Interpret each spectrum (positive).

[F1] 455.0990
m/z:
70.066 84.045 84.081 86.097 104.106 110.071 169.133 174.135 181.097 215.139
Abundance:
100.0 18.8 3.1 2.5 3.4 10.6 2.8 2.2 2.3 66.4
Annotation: By mass alone: 84.045 C4H6NO+, 70.066 C4H8N+. Possible markers: 84.045 (glutamate or glutamine fragment), 70.066 (proline immonium). Formula: undetermined. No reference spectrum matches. Elutes at 2.5 min.

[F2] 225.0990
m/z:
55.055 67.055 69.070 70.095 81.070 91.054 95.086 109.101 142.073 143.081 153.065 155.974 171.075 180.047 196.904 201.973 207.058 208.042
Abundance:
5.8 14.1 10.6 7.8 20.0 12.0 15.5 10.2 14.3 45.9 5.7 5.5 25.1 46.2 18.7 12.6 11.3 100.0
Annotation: By mass alone: 109.101 C8H13+, 95.086 C7H11+, 91.054 C7H7+, 81.070 C6H9+, 69.070 C5H9+, 67.055 C5H7+, 55.055 C4H7+. Formula: undetermined. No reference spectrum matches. Elutes at 2.5 min.

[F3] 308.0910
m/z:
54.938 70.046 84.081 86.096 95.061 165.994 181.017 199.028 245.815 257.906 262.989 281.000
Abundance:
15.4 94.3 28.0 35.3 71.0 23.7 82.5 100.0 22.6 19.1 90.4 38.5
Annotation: By mass alone: 95.061 C5H7N2+, 86.096 C5H12N+, 84.081 C5H10N+. Possible markers: 86.096 (leucine or isoleucine immonium), 84.081 (lysine or pipecolate immonium). Formula: undetermined. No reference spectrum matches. Elutes at 2.5 min.

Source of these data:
Sample origin: Papio
Acquired on: Q Exactive
Study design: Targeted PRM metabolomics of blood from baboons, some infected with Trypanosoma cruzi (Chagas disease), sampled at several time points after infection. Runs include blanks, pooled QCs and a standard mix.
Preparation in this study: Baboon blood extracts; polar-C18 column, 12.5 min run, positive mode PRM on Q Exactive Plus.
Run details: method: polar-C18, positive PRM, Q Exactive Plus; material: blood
Title: Massive UTEP BB Pos PRM 04192019
